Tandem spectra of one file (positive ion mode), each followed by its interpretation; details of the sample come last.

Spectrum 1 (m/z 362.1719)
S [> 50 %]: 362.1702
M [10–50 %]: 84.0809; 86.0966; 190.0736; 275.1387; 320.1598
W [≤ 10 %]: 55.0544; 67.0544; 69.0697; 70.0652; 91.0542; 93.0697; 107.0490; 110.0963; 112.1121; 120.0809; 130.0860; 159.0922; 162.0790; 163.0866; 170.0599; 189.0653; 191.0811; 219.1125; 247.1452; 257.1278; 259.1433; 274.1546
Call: Best ion formula, uncertain: C18H24N3O5+. A better scan would help confirm this. Observed at 4.1 min.
Peak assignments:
  55.0544: C4H7+
  67.0544: C5H7+
  69.0697: C5H9+
  70.0652: C4H8N+
  84.0809: C5H10N+
  86.0966: C5H12N+
  91.0542: C7H7+
  93.0697: C7H9+
  107.0490: C7H7O+
  110.0963: C7H12N+
  112.1121: C7H14N+
  120.0809: C8H10N+
  130.0860: C6H12NO2+
  159.0922: C10H11N2+
  162.0790: C9H10N2O+•
  163.0866: C9H11N2O+ (loss of C9H13NO4)
  170.0599: C11H8NO+ (loss of C7H16N2O4)
  189.0653: C10H9N2O2+ (loss of C8H15NO3)
  190.0736: C10H10N2O2+•
  191.0811: C10H11N2O2+ (loss of C8H13NO3)
  219.1125: C12H15N2O2+ (loss of C6H9NO3)
  247.1452: C14H19N2O2+ (loss of C4H5NO3)
  257.1278: C15H17N2O2+ (loss of C3H7NO3)
  259.1433: C15H19N2O2+ (loss of C3H5NO3)
  274.1546: C15H20N3O2+ (loss of C3H4O3)
  275.1387: C15H19N2O3+ (loss of C3H5NO2)
  320.1598: C16H22N3O4+ (loss of C2H2O)
  362.1702: precursor

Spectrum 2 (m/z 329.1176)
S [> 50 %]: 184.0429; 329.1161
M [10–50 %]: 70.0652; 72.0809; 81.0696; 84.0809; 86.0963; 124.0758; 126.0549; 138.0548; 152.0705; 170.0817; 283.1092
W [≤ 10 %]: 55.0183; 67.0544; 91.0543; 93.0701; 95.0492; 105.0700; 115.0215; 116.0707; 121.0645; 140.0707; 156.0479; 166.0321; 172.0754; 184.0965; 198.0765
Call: C14H21N2O5S+; most likely C14H20N2O5S as [M+H]+. No structure assigned. Observed at 4.3 min.
Peak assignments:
  55.0183: C3H3O+
  67.0544: C5H7+
  70.0652: C4H8N+
  72.0809: C4H10N+
  81.0696: C6H9+
  84.0809: C5H10N+
  86.0963: C5H12N+
  91.0543: C7H7+
  93.0701: C7H9+
  95.0492: C6H7O+
  105.0700: C8H9+
  115.0215: C5H7OS+
  116.0707: C5H10NO2+
  121.0645: C8H9O+
  124.0758: C7H10NO+
  126.0549: C6H8NO2+
  138.0548: C7H8NO2+ (loss of C7H13NO3S)
  140.0707: C7H10NO2+ (loss of C7H11NO3S)
  152.0705: C8H10NO2+ (loss of C6H11NO3S)
  156.0479: C7H10NOS+ (loss of C7H11NO4)
  166.0321: C8H8NOS+ (loss of C6H13NO4)
  170.0817: C8H12NO3+ (loss of C6H9NO2S)
  172.0754: C11H10NO+ (loss of C3H11NO4S)
  184.0429: C8H10NO2S+ (loss of C6H11NO3)
  184.0965: C9H14NO3+ (loss of C5H7NO2S)
  198.0765: C9H12NO4+ (loss of C5H9NOS)
  329.1161: precursor

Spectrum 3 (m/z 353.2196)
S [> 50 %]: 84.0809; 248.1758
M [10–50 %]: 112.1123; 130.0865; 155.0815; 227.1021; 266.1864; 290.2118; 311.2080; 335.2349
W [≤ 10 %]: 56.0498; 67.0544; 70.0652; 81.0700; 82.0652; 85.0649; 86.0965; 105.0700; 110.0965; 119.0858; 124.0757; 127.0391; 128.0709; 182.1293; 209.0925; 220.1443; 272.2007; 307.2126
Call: Best ion formula, uncertain: C17H29N4O4+. Observed at 4.1 min.
Peak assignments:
  56.0498: C3H6N+
  67.0544: C5H7+
  70.0652: C4H8N+
  81.0700: C6H9+
  82.0652: C5H8N+
  84.0809: C5H10N+
  85.0649: C5H9O+
  86.0965: C5H12N+
  105.0700: C8H9+
  110.0965: C7H12N+
  112.1123: C7H14N+
  119.0858: C9H11+
  124.0757: C7H10NO+
  127.0391: C6H7O3+
  128.0709: C6H10NO2+
  130.0865: C6H12NO2+
  155.0815: C7H11N2O2+ (loss of C10H18N2O2)
  182.1293: C9H16N3O+ (loss of C8H13NO3)
  209.0925: C10H13N2O3+ (loss of C7H16N2O)
  220.1443: C12H18N3O+ (loss of C5H11NO3)
  227.1021: C10H15N2O4+ (loss of C7H14N2)
  248.1758: C14H22N3O+ (loss of C3H7NO3)
  266.1864: C14H24N3O2+ (loss of C3H5NO2)
  307.2126: C16H27N4O2+ (loss of CH2O2)
  311.2080: C15H27N4O3+ (loss of C2H2O)

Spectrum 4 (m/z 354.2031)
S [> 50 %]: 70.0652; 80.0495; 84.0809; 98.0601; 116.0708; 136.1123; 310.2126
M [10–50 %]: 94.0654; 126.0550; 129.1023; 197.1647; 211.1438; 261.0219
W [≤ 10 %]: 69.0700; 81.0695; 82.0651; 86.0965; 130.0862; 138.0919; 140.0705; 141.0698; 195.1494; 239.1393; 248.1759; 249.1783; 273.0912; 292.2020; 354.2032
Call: Best ion formula, uncertain: C17H28N3O5+. This ion alone may not settle the call. Observed at 4.3 min.
Peak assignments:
  69.0700: C5H9+
  70.0652: C4H8N+
  80.0495: C5H6N+
  81.0695: C6H9+
  82.0651: C5H8N+
  84.0809: C5H10N+
  86.0965: C5H12N+
  94.0654: C6H8N+
  98.0601: C5H8NO+
  116.0708: C5H10NO2+
  126.0550: C6H8NO2+
  129.1023: C6H13N2O+
  130.0862: C6H12NO2+
  136.1123: C9H14N+
  138.0919: C8H12NO+
  140.0705: C7H10NO2+
  141.0698: C11H9+
  195.1494: C11H19N2O+ (loss of C6H9NO4)
  197.1647: C11H21N2O+ (loss of C6H7NO4)
  211.1438: C11H19N2O2+ (loss of C6H9NO3)
  239.1393: C12H19N2O3+ (loss of C5H9NO2)
  248.1759: C14H22N3O+ (loss of C3H6O4)
  292.2020: C16H26N3O2+ (loss of CH2O3)
  310.2126: C16H28N3O3+ (loss of CO2)
  354.2032: precursor

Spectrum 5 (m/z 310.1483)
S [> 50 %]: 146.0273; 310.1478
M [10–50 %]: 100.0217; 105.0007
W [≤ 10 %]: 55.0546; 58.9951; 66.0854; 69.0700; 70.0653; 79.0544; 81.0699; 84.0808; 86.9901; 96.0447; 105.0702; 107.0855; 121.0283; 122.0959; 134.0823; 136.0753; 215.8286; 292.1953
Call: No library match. Ranked ion formulas (unconfirmed): C16H24NO3S+ (score 0.54, explains 90%). If right, neutral C16H23NO3S, [M+H]+. If C16H24NO3S+: peaks explained: 146.0273 C5H8NO2S+, 136.0753 C8H10NO+, 122.0959 C8H12N+, 121.0283 C7H5O2+, 107.0855 C8H11+, 105.0702 C8H9+, 105.0007 C3H5O2S+, 100.0217 C4H6NS+, 96.0447 C5H6NO+, 86.9901 C3H3OS+, 84.0808 C5H10N+, 81.0699 C6H9+, 79.0544 C6H7+, 70.0653 C4H8N+, 69.0700 C5H9+, 58.9951 C2H3S+, 55.0546 C4H7+. Observed at 4.1 min.

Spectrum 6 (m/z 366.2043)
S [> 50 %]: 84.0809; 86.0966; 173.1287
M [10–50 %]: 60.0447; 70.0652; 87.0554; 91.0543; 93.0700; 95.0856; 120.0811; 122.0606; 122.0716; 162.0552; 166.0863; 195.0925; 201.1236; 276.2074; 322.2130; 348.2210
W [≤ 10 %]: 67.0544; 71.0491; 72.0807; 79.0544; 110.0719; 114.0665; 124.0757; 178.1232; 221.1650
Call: Best ion formula, uncertain: C18H28N3O5+. Observed at 4.2 min.
Peak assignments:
  60.0447: C2H6NO+
  67.0544: C5H7+
  70.0652: C4H8N+
  71.0491: C4H7O+
  72.0807: C4H10N+
  79.0544: C6H7+
  84.0809: C5H10N+
  86.0966: C5H12N+
  87.0554: C3H7N2O+
  91.0543: C7H7+
  93.0700: C7H9+
  95.0856: C7H11+
  110.0719: C5H8N3+
  114.0665: C4H8N3O+
  120.0811: C8H10N+
  122.0606: C7H8NO+
  122.0716: C6H8N3+
  124.0757: C7H10NO+
  162.0552: C9H8NO2+
  166.0863: C9H12NO2+
  173.1287: C8H17N2O2+ (loss of C10H11NO3)
  178.1232: C11H16NO+ (loss of C7H12N2O4)
  195.0925: C13H11N2+ (loss of C5H17NO5)
  201.1236: C9H17N2O3+ (loss of C9H11NO2)
  221.1650: C13H21N2O+ (loss of C5H7NO4)
  276.2074: C16H26N3O+ (loss of C2H2O4)
  322.2130: C17H28N3O3+ (loss of CO2)
Possible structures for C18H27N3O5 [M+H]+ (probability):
  Ser-Leu-Phe, CC(C)CC(NC(=O)C(N)CO)C(=O)NC(Cc1ccccc1)C(=O)O 32%
  Leu-Ser-Phe, CC(C)CC(N)C(=O)NC(CO)C(=O)NC(Cc1ccccc1)C(=O)O 13%
  Ser-Ile-Phe, CCC(C)C(NC(=O)C(N)CO)C(=O)NC(Cc1ccccc1)C(=O)O 4%
  not listed 51%

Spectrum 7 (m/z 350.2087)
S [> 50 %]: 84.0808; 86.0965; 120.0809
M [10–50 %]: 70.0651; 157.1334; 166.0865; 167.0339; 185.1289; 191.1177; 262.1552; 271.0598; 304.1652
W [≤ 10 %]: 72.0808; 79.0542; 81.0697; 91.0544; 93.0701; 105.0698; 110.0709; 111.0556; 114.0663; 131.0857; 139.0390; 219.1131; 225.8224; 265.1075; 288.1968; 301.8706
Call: C18H28N3O4+; most likely C18H27N3O4 as [M+H]+. No structure assigned. Likely class: Polypeptides. Observed at 4.2 min.
Peak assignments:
  70.0651: C4H8N+
  72.0808: C4H10N+
  79.0542: C6H7+
  81.0697: C6H9+
  84.0808: C5H10N+
  86.0965: C5H12N+
  91.0544: C7H7+
  93.0701: C7H9+
  105.0698: C8H9+
  110.0709: C5H8N3+
  111.0556: C5H7N2O+
  114.0663: C4H8N3O+
  120.0809: C8H10N+
  131.0857: C10H11+
  139.0390: C7H7O3+
  157.1334: C8H17N2O+ (loss of C10H11NO3)
  166.0865: C9H12NO2+ (loss of C9H16N2O2)
  167.0339: C8H7O4+ (loss of C10H21N3)
  185.1289: C9H17N2O2+ (loss of C9H11NO2)
  191.1177: C11H15N2O+ (loss of C7H13NO3)
  219.1131: C12H15N2O2+ (loss of C6H13NO2)
  262.1552: C14H20N3O2+ (loss of C4H8O2)
  304.1652: C16H22N3O3+ (loss of C2H6O)
Possible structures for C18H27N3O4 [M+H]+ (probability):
  Ala-Ile-Phe, CCC(C)C(NC(=O)C(C)N)C(=O)NC(Cc1ccccc1)C(=O)O 8%
  Leu-Ala-Phe, CC(C)CC(N)C(=O)NC(C)C(=O)NC(Cc1ccccc1)C(=O)O 5%
  not listed 87%

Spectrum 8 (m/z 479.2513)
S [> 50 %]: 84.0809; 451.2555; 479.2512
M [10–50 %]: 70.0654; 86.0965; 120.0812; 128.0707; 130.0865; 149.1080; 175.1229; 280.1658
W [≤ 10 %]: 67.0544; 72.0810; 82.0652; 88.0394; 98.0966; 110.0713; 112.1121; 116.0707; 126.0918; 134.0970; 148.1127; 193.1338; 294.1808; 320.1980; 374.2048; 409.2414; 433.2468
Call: Best ion formula, uncertain: C23H35N4O7+. The call may need more than this one scan. Observed at 4.1 min.
Peak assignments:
  67.0544: C5H7+
  70.0654: C4H8N+
  72.0810: C4H10N+
  82.0652: C5H8N+
  84.0809: C5H10N+
  86.0965: C5H12N+
  88.0394: C3H6NO2+
  98.0966: C6H12N+
  110.0713: C5H8N3+
  112.1121: C7H14N+
  116.0707: C5H10NO2+
  120.0812: C8H10N+
  126.0918: C7H12NO+
  128.0707: C6H10NO2+
  130.0865: C6H12NO2+
  134.0970: C9H12N+
  148.1127: C10H14N+
  149.1080: C9H13N2+
  175.1229: C11H15N2+
  193.1338: C11H17N2O+
  280.1658: C14H22N3O3+ (loss of C9H13NO4)
  294.1808: C15H24N3O3+ (loss of C8H11NO4)
  320.1980: C17H26N3O3+ (loss of C6H9NO4)
  451.2555: C22H35N4O6+ (loss of CO)
  479.2512: precursor

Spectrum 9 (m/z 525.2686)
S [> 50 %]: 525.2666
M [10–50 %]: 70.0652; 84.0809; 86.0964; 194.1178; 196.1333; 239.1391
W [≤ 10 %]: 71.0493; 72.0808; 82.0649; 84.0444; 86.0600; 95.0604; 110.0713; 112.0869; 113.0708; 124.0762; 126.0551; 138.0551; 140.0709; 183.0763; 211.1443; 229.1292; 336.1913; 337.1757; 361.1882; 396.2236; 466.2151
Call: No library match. Formula: undetermined. Low-mass fragments fit 140.0709 C7H10NO2+, 138.0551 C7H8NO2+, 126.0551 C6H8NO2+, 124.0762 C7H10NO+, 113.0708 C5H9N2O+, 112.0869 C5H10N3+, 110.0713 C5H8N3+, 95.0604 C5H7N2+, 86.0964 C5H12N+, 86.0600 C4H8NO+, 84.0809 C5H10N+, 84.0444 C4H6NO+, 82.0649 C5H8N+, 72.0808 C4H10N+, 71.0493 C4H7O+, 70.0652 C4H8N+. Often a marker: 86.0964 (leucine or isoleucine immonium), 84.0809 (lysine or pipecolate immonium), 70.0652 (proline immonium); isomers are possible. Observed at 4.2 min.

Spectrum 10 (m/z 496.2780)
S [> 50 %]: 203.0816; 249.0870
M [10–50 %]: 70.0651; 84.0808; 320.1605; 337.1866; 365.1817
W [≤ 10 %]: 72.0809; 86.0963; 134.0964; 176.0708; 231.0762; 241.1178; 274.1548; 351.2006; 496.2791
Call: Best ion formula, uncertain: C23H38N5O7+. The call may need more than this one scan. Observed at 4.2 min.
Peak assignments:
  70.0651: C4H8N+
  72.0809: C4H10N+
  84.0808: C5H10N+
  86.0963: C5H12N+
  134.0964: C9H12N+
  176.0708: C10H10NO2+
  203.0816: C11H11N2O2+
  231.0762: C12H11N2O3+
  241.1178: C11H17N2O4+
  249.0870: C12H13N2O4+
  274.1548: C15H20N3O2+
  320.1605: C16H22N3O4+ (loss of C7H16N2O3)
  337.1866: C16H25N4O4+ (loss of C7H13NO3)
  365.1817: C17H25N4O5+ (loss of C6H13NO2)
  496.2791: precursor

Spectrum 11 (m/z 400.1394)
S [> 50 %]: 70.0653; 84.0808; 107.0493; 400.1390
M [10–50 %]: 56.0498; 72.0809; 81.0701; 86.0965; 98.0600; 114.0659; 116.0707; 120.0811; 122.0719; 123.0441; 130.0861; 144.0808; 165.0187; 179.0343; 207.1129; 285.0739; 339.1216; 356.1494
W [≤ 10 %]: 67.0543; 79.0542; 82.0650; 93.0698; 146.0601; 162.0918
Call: Best ion formula, uncertain: C21H22NO7+. Observed at 4.2 min.
Peak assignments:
  56.0498: C3H6N+
  67.0543: C5H7+
  70.0653: C4H8N+
  72.0809: C4H10N+
  79.0542: C6H7+
  81.0701: C6H9+
  82.0650: C5H8N+
  84.0808: C5H10N+
  86.0965: C5H12N+
  93.0698: C7H9+
  98.0600: C5H8NO+
  107.0493: C7H7O+
  116.0707: C5H10NO2+
  120.0811: C8H10N+
  122.0719: C8H10O+•
  123.0441: C7H7O2+
  130.0861: C6H12NO2+
  144.0808: C10H10N+
  146.0601: C9H8NO+
  162.0918: C10H12NO+
  165.0187: C8H5O4+
  179.0343: C9H7O4+
  356.1494: C20H22NO5+ (loss of CO2)
  400.1390: precursor

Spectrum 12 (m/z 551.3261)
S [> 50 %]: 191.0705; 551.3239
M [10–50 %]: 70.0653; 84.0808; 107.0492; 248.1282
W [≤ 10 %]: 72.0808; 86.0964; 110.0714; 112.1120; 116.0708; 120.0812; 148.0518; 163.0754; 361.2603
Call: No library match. Formula: undetermined. Low-mass fragments fit 112.1120 C7H14N+, 107.0492 C7H7O+, 86.0964 C5H12N+, 84.0808 C5H10N+, 72.0808 C4H10N+, 70.0653 C4H8N+. Often a marker: 84.0808 (lysine or pipecolate immonium), 70.0653 (proline immonium); isomers are possible. Observed at 4.2 min.

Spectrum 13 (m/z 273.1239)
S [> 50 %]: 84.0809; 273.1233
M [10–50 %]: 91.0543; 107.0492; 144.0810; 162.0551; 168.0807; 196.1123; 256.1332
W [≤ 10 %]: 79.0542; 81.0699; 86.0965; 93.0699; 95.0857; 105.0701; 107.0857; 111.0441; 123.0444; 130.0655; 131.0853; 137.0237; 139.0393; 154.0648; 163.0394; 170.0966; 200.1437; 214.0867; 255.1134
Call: Composition C15H17N2O3+; not identified further. A better scan would help confirm this. Observed at 4.3 min.
Peak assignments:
  79.0542: C6H7+ (loss of C9H10N2O3)
  81.0699: C6H9+ (loss of C9H8N2O3)
  84.0809: C5H10N+ (loss of C10H7NO3)
  86.0965: C5H12N+ (loss of C10H5NO3)
  91.0543: C7H7+ (loss of C8H10N2O3)
  93.0699: C7H9+ (loss of C8H8N2O3)
  95.0857: C7H11+ (loss of C8H6N2O3)
  105.0701: C8H9+ (loss of C7H8N2O3)
  107.0492: C7H7O+ (loss of C8H10N2O2)
  107.0857: C8H11+ (loss of C7H6N2O3)
  111.0441: C6H7O2+ (loss of C9H10N2O)
  123.0444: C7H7O2+ (loss of C8H10N2O)
  130.0655: C9H8N+ (loss of C6H9NO3)
  131.0853: C10H11+ (loss of C5H6N2O3)
  137.0237: C7H5O3+ (loss of C8H12N2)
  139.0393: C7H7O3+ (loss of C8H10N2)
  144.0810: C10H10N+ (loss of C5H7NO3)
  154.0648: C11H8N+ (loss of C4H9NO3)
  162.0551: C9H8NO2+ (loss of C6H9NO)
  163.0394: C9H7O3+ (loss of C6H10N2)
  168.0807: C12H10N+ (loss of C3H7NO3)
  170.0966: C12H12N+ (loss of C3H5NO3)
  196.1123: C14H14N+ (loss of CH3NO3)
  214.0867: C13H12NO2+ (loss of C2H5NO)
  255.1134: C15H15N2O2+ (loss of H2O)
  273.1233: precursor

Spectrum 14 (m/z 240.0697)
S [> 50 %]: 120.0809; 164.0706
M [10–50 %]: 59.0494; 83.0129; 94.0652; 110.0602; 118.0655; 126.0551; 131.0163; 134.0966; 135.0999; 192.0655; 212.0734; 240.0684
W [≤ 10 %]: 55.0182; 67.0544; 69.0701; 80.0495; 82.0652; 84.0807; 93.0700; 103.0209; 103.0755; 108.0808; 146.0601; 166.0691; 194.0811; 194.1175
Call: Best ion formula, uncertain: C11H14NO3S+. Observed at 4.2 min.
Peak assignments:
  55.0182: C3H3O+ (loss of C8H11NO2S)
  59.0494: C3H7O+ (loss of C8H7NO2S)
  67.0544: C5H7+ (loss of C6H7NO3S)
  69.0701: C5H9+ (loss of C6H5NO3S)
  80.0495: C5H6N+ (loss of C6H8O3S)
  82.0652: C5H8N+ (loss of C6H6O3S)
  83.0129: C4H3O2+ (loss of C7H11NOS)
  84.0807: C5H10N+ (loss of C6H4O3S)
  93.0700: C7H9+ (loss of C4H5NO3S)
  94.0652: C6H8N+ (loss of C5H6O3S)
  103.0209: C4H7OS+ (loss of C7H7NO2)
  103.0755: C5H11O2+ (loss of C6H3NOS)
  108.0808: C7H10N+ (loss of C4H4O3S)
  110.0602: C6H8NO+ (loss of C5H6O2S)
  118.0655: C8H8N+ (loss of C3H6O3S)
  120.0809: C8H10N+ (loss of C3H4O3S)
  126.0551: C6H8NO2+ (loss of C5H6OS)
  131.0163: C5H7O2S+ (loss of C6H7NO)
  134.0966: C9H12N+ (loss of C2H2O3S)
  146.0601: C9H8NO+ (loss of C2H6O2S)
  164.0706: C9H10NO2+ (loss of C2H4OS)
  166.0691: C9H12NS+ (loss of C2H2O3)
  192.0655: C10H10NO3+ (loss of CH4S)
  194.0811: C10H12NO3+ (loss of CH2S)
  212.0734: C10H14NO2S+ (loss of CO)
  240.0684: precursor
Possible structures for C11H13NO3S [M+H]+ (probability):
  CSCCC1C(=O)OCc2ccc(C=O)n21 10%
  not listed 90%

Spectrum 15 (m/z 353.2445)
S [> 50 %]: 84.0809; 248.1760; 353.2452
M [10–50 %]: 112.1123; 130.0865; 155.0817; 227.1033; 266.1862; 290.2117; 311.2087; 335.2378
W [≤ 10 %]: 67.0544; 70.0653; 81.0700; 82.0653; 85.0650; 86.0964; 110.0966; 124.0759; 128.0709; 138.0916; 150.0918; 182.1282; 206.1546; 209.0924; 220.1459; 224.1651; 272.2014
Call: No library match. Formula: undetermined. Low-mass fragments fit 155.0817 C7H11N2O2+, 138.0916 C8H12NO+, 130.0865 C6H12NO2+, 128.0709 C6H10NO2+, 112.1123 C7H14N+, 110.0966 C7H12N+, 86.0964 C5H12N+, 85.0650 C5H9O+, 84.0809 C5H10N+, 81.0700 C6H9+. Often a marker: 84.0809 (lysine or pipecolate immonium); isomers are possible. Observed at 4.1 min.

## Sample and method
Sample origin: Mus musculus
MS platform: Q Exactive
Run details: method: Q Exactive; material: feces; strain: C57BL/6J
Title: Hyperglycemic Gut Antibiotic Resilience
